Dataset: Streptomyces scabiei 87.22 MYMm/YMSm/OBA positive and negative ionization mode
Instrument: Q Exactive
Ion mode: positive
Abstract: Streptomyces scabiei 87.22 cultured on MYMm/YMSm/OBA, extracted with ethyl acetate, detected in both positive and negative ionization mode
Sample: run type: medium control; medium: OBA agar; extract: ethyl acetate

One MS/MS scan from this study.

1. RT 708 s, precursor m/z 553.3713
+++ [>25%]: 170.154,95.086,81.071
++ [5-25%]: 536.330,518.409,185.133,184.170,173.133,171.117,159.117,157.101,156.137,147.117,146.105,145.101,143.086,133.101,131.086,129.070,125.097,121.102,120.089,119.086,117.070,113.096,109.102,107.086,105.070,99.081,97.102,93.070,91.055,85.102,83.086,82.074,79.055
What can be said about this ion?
Small ions: 173.133 C13H17+, 171.117 C13H15+, 170.154 C10H20NO+, 159.117 C12H15+, 157.101 C12H13+, 147.117 C11H15+, 145.101 C11H13+, 143.086 C11H11+, 133.101 C10H13+, 131.086 C10H11+, 129.070 C10H9+, 125.097 C8H13O+, 121.102 C9H13+, 119.086 C9H11+, 117.070 C9H9+, 113.096 C7H13O+, 109.102 C8H13+, 107.086 C8H11+, 105.070 C8H9+, 99.081 C6H11O+, 97.102 C7H13+, 95.086 C7H11+, 93.070 C7H9+, 91.055 C7H7+, 83.086 C6H11+, 81.071 C6H9+, 79.055 C6H7+. No confident formula. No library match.
